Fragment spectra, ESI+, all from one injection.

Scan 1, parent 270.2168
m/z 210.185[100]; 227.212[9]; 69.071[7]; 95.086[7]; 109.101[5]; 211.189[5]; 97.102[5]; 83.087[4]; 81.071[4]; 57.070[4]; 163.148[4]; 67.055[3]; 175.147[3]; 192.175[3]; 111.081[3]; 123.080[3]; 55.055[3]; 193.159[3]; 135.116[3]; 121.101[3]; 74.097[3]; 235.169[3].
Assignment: Likely formula C14H27N3O2 ([M+H]+, ion C14H28N3O2+). Retention 737 s. CE 30.
Peaks: m/z 69.071 C5H9+; m/z 81.071 C6H9+ (C8H19N3O2 lost); m/z 95.086 C7H11+ (C7H17N3O2 lost); m/z 97.102 C7H13+ (C7H15N3O2 lost); m/z 109.101 C8H13+ (C6H15N3O2 lost); m/z 210.185 C13H24NO+ (CH4N2O lost); m/z 227.212 C13H27N2O+ (HNCO lost)

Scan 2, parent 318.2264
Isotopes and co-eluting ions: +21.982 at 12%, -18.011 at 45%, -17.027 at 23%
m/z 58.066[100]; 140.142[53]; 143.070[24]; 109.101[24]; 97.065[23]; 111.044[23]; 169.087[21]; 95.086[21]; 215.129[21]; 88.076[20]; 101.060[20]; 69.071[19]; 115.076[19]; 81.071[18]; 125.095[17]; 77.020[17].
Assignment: Ion formula probably C16H32NO5+. This scan alone may not settle the call. Retention 740 s. CE 30.
Peaks: m/z 58.066 C3H8N+; m/z 69.071 C5H9+; m/z 81.071 C6H9+; m/z 88.076 C4H10NO+; m/z 95.086 C7H11+; m/z 97.065 C6H9O+; m/z 101.060 C5H9O2+; m/z 109.101 C8H13+; m/z 111.044 C6H7O2+; m/z 115.076 C6H11O2+; m/z 143.070 C7H11O3+ (C9H21NO2 lost); m/z 169.087 C9H13O3+ (C7H19NO2 lost); m/z 215.129 C11H19O4+ (C5H13NO lost)

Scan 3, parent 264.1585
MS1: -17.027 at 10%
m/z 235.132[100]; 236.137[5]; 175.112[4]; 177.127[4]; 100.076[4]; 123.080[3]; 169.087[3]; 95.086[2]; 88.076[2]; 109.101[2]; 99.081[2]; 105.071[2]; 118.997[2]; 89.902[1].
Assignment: Ion formula probably C15H22NO3+. The call may need more than this one scan. Retention 752 s. CE 30.

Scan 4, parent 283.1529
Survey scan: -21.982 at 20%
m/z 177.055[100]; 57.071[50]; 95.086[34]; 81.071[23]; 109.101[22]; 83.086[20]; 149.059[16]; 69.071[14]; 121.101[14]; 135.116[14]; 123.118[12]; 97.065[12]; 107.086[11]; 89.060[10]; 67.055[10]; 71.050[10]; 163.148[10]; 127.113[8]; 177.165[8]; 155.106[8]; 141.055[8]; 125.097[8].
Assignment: Likely formula C15H22O5 ([M+H]+, ion C15H23O5+). Retention 760 s. CE 30.
Peaks: m/z 57.071 C4H9+; m/z 67.055 C5H7+; m/z 69.071 C5H9+; m/z 71.050 C4H7O+; m/z 81.071 C6H9+; m/z 83.086 C6H11+; m/z 89.060 C4H9O2+ (C11H14O3 lost); m/z 95.086 C7H11+ (C8H12O5 lost); m/z 97.065 C6H9O+ (C9H14O4 lost); m/z 107.086 C8H11+ (C7H12O5 lost); m/z 109.101 C8H13+ (C7H10O5 lost); m/z 121.101 C9H13+ (C6H10O5 lost); m/z 123.118 C9H15+ (C6H8O5 lost); m/z 125.097 C8H13O+ (C7H10O4 lost); m/z 127.113 C8H15O+ (C7H8O4 lost); m/z 141.055 C7H9O3+ (C8H14O2 lost); m/z 149.059 C9H9O2+ (C6H14O3 lost); m/z 163.148 C12H19+ (C3H4O5 lost); m/z 177.165 C13H21+ (C2H2O5 lost)

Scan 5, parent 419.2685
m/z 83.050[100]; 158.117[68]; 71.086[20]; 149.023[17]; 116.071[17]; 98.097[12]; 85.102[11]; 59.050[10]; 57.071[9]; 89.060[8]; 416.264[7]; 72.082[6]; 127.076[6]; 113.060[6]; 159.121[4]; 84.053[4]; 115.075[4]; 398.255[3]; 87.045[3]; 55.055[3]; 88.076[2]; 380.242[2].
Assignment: Likely multiply charged ion. Another ion of the same compound would help confirm this. Retention 761 s. CE 30.

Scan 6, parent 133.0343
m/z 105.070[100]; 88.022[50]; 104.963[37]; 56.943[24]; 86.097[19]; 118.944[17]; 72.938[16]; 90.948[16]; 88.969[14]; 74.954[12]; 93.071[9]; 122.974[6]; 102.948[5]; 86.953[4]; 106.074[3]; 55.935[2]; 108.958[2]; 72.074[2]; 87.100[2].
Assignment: Likely inorganic or metal-containing ion. This scan alone may not settle the call. Retention 766 s. CE 30.

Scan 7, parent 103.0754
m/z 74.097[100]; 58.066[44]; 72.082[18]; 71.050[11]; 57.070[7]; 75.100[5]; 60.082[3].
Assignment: Ion formula probably C5H11O2+. Retention 766 s. CE 30.

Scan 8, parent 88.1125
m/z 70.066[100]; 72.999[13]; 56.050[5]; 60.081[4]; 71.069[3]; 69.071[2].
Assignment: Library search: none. Formula: undetermined. Retention 770 s. CE 30.

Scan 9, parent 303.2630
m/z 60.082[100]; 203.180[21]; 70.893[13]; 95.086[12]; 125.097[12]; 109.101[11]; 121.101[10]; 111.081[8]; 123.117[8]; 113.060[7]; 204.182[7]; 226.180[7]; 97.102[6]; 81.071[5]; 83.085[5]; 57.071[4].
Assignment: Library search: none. Formula: undetermined. Fragments with one fitting formula: 97.102 C7H13+, 95.086 C7H11+. Retention 774 s. CE 30.

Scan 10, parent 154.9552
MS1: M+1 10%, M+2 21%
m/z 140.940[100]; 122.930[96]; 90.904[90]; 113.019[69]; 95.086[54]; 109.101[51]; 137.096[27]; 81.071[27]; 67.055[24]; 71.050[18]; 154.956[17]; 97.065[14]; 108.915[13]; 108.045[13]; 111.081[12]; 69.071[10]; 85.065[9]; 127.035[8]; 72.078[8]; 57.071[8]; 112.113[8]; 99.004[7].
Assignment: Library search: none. Formula: undetermined. Losses from the precursor: CH4O to 122.930, C2H6O to 108.915. Retention 775 s. CE 30.

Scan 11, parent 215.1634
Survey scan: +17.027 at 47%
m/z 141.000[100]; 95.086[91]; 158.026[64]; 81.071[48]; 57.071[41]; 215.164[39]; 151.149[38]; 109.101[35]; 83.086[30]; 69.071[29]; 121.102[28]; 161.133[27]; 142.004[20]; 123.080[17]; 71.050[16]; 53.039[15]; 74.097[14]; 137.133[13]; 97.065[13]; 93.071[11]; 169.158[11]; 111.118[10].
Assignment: Likely formula C12H22O3 ([M+H]+, ion C12H23O3+). Retention 780 s. CE 30.
Peaks: m/z 53.039 C4H5+ (C8H18O3 lost); m/z 57.071 C4H9+ (C8H14O3 lost); m/z 69.071 C5H9+ (C7H14O3 lost); m/z 71.050 C4H7O+ (C8H16O2 lost); m/z 81.071 C6H9+ (C6H14O3 lost); m/z 83.086 C6H11+ (C6H12O3 lost); m/z 93.071 C7H9+ (C5H14O3 lost); m/z 95.086 C7H11+ (C5H12O3 lost); m/z 97.065 C6H9O+ (C6H14O2 lost); m/z 109.101 C8H13+ (C4H10O3 lost); m/z 111.118 C8H15+ (C4H8O3 lost); m/z 121.102 C9H13+ (C3H10O3 lost); m/z 137.133 C10H17+ (C2H6O3 lost); m/z 151.149 C11H19+ (CH2O2 + H2O lost); m/z 161.133 C12H17+ (3 H2O lost); m/z 215.164 precursor

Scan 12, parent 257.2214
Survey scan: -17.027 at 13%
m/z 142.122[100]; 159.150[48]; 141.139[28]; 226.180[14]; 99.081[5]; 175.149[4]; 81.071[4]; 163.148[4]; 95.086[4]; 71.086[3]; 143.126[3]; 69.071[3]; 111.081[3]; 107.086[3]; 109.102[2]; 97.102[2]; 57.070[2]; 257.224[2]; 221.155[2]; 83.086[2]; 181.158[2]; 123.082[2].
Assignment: Likely formula C14H28N2O2 ([M+H]+, ion C14H29N2O2+). Retention 784 s. CE 30.

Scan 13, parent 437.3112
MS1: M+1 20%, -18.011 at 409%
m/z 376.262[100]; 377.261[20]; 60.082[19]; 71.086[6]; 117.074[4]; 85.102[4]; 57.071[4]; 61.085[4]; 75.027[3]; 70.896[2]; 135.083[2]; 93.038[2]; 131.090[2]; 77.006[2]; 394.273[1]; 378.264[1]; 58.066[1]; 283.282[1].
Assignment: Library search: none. Candidate ion formulas, none certain: C23H41N4O4+ (39% of fragment height). Fragments with one fitting formula: 71.086 C5H11+. Retention 789 s. CE 30.

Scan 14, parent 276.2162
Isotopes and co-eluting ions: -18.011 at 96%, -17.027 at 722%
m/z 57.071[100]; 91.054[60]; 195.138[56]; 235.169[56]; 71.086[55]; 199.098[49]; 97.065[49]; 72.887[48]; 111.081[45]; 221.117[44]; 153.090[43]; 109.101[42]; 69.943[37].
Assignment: Ion formula probably C14H30NO4+. Retention 798 s. CE 30.
Peaks: m/z 57.071 C4H9+; m/z 71.086 C5H11+; m/z 91.054 C7H7+ (C7H23NO4 lost); m/z 97.065 C6H9O+ (C8H21NO3 lost); m/z 109.101 C8H13+ (C6H17NO4 lost); m/z 111.081 C7H11O+ (C7H19NO3 lost)

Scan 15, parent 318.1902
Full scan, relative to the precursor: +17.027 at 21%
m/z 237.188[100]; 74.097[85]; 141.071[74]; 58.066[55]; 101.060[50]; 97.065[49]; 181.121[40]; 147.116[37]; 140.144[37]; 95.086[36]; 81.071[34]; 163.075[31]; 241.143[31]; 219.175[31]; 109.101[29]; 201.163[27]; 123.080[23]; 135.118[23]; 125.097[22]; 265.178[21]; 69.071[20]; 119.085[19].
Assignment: Ion formula probably C15H28NO6+. The call may need more than this one scan. Retention 800 s. CE 30.
Peaks: m/z 69.071 C5H9+; m/z 81.071 C6H9+; m/z 95.086 C7H11+; m/z 97.065 C6H9O+; m/z 101.060 C5H9O2+; m/z 109.101 C8H13+; m/z 119.085 C9H11+ (C6H17NO6 lost); m/z 123.080 C8H11O+ (C7H17NO5 lost); m/z 125.097 C8H13O+ (C7H15NO5 lost); m/z 135.118 C10H15+ (C5H13NO6 lost); m/z 141.071 C11H9+ (C4H19NO6 lost); m/z 163.075 C10H11O2+ (C5H17NO4 lost); m/z 241.143 C13H21O4+ (C2H7NO2 lost)

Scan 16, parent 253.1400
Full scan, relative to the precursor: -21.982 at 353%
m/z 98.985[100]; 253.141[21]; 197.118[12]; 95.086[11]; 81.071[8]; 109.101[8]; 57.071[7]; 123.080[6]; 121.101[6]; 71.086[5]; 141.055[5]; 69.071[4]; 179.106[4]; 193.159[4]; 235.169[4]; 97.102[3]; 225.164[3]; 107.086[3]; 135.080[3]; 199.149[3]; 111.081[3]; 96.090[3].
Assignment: Likely Dodecanedioic acid, O=C(O)CCCCCCCCCCC(=O)O or a close isomer (C12H22O4, [M+Na]+). Likely class: Fatty Acyls. Another ion of the same compound would help confirm this. Retention 800 s. CE 30.
Peaks: m/z 57.071 C4H9+ (C8H13NaO4 lost); m/z 69.071 C5H9+ (C7H13NaO4 lost); m/z 71.086 C5H11+ (C7H11NaO4 lost); m/z 81.071 C6H9+ (C6H13NaO4 lost); m/z 95.086 C7H11+ (C5H11NaO4 lost); m/z 109.101 C8H13+ (C4H9NaO4 lost); m/z 121.101 C9H13+ (C3H9NaO4 lost); m/z 123.080 C8H11O+ (C4H11NaO3 lost); m/z 141.055 C7H9O3+ (C5H13NaO lost); m/z 197.118 C11H17O3+ (CH5NaO lost); m/z 253.141 precursor

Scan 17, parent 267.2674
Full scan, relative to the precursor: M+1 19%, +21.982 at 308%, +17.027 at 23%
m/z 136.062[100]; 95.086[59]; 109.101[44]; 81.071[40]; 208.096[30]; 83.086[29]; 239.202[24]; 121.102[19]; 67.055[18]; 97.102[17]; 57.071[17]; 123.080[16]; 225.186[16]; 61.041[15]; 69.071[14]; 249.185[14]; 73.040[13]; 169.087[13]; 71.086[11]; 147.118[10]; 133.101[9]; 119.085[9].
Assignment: Likely formula C18H34O ([M+H]+, ion C18H35O+). Likely class: Fatty Acyls. Retention 803 s. CE 30.
Peaks: m/z 57.071 C4H9+; m/z 67.055 C5H7+; m/z 69.071 C5H9+ (C13H26O lost); m/z 71.086 C5H11+ (C13H24O lost); m/z 81.071 C6H9+ (C12H26O lost); m/z 83.086 C6H11+ (C12H24O lost); m/z 95.086 C7H11+ (C11H24O lost); m/z 97.102 C7H13+ (C11H22O lost); m/z 109.101 C8H13+ (C10H22O lost); m/z 121.102 C9H13+ (C9H22O lost)

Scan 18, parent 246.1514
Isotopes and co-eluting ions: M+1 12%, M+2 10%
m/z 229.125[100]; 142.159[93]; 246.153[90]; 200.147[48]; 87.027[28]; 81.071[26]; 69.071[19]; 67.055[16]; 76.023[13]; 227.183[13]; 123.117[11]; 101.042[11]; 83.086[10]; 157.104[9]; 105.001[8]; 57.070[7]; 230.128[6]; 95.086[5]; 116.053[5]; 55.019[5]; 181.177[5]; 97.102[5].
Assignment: The ion is C12H24NO2S+. Likely class: Carboxylic acids and derivatives. Retention 824 s. CE 30.
Peaks: m/z 55.019 C3H3O+ (C9H21NOS lost); m/z 57.070 C4H9+ (C8H15NO2S lost); m/z 67.055 C5H7+ (C7H17NO2S lost); m/z 69.071 C5H9+ (C7H15NO2S lost); m/z 76.023 C2H6NS+ (C10H18O2 lost); m/z 81.071 C6H9+ (C6H15NO2S lost); m/z 83.086 C6H11+ (C6H13NO2S lost); m/z 87.027 C4H7S+ (C8H17NO2 lost); m/z 95.086 C7H11+ (C5H13NO2S lost); m/z 97.102 C7H13+ (C5H11NO2S lost); m/z 101.042 C5H9S+ (C7H15NO2 lost); m/z 105.001 C3H5O2S+ (C9H19N lost); m/z 116.053 C5H10NS+ (C7H14O2 lost); m/z 123.117 C9H15+ (C3H9NO2S lost); m/z 142.159 C9H20N+ (C3H4O2S lost); m/z 157.104 C9H17S+ (C3H7NO2 lost); m/z 200.147 C11H22NS+ (CH2O2 lost); m/z 246.153 precursor

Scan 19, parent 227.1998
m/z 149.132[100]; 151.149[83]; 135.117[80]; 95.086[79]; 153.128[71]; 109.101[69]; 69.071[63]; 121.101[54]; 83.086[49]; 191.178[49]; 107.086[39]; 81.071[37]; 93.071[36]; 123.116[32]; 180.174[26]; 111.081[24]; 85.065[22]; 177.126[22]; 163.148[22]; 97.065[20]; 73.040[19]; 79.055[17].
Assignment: Likely formula C14H26O2 ([M+H]+, ion C14H27O2+). Retention 829 s. CE 30.
Peaks: m/z 69.071 C5H9+ (C9H18O2 lost); m/z 79.055 C6H7+ (C8H20O2 lost); m/z 81.071 C6H9+ (C8H18O2 lost); m/z 83.086 C6H11+ (C8H16O2 lost); m/z 85.065 C5H9O+ (C9H18O lost); m/z 93.071 C7H9+ (C7H18O2 lost); m/z 95.086 C7H11+ (C7H16O2 lost); m/z 97.065 C6H9O+ (C8H18O lost); m/z 107.086 C8H11+ (C6H16O2 lost); m/z 109.101 C8H13+ (C6H14O2 lost); m/z 111.081 C7H11O+ (C7H16O lost); m/z 121.101 C9H13+ (C5H14O2 lost); m/z 123.116 C9H15+ (C5H12O2 lost); m/z 151.149 C11H19+ (C3H8O2 lost); m/z 153.128 C10H17O+ (C4H10O lost); m/z 163.148 C12H19+ (C2H8O2 lost)

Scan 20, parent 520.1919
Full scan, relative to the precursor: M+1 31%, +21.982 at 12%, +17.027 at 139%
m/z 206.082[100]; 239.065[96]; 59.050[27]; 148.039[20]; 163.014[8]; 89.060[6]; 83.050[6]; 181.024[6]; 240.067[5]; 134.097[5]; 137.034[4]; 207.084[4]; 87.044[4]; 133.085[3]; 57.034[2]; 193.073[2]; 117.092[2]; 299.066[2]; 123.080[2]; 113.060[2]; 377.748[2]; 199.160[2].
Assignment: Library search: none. Candidate ion formulas, none certain: C24H30N3O10+ (91% of fragment height). Fragments with one fitting formula: 89.060 C4H9O2+, 83.050 C5H7O+, 59.050 C3H7O+. Retention 834 s. CE 30.

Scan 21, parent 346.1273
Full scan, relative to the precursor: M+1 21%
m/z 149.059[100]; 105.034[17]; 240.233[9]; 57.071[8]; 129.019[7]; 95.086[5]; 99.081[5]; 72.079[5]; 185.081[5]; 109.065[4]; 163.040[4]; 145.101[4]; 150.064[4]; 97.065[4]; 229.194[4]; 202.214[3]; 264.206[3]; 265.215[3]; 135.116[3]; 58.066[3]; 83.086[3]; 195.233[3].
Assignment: The ion is C18H20NO6+. This scan alone may not settle the call. Retention 838 s. CE 30.

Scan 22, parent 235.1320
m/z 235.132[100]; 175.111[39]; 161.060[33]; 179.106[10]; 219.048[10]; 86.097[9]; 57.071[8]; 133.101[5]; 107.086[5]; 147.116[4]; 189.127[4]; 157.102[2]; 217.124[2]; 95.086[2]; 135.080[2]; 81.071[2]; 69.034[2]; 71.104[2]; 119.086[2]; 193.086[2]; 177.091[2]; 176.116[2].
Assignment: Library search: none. Formula: undetermined. Losses from the precursor: C2H4O2 to 175.111. Fragments with one fitting formula: 157.102 C12H13+, 133.101 C10H13+, 107.086 C8H11+, 95.086 C7H11+, 86.097 C5H12N+, 81.071 C6H9+, 69.034 C4H5O+. Possible markers: 86.097 (leucine or isoleucine immonium). Retention 838 s. CE 30.

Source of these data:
Source: Homo sapiens
Acquired on: Agilent 6545 QTOF
Sample: genotype: KDM2B knockdown (shKDM2B); material: breast cancer cells; strain: MDA-MB-231; extract: 80% methanol; chromatography: Reversed phase; Agilent InfityLab Poroshell 120 SB-C18 (100 x 2.1mm, 2.7um)
Title: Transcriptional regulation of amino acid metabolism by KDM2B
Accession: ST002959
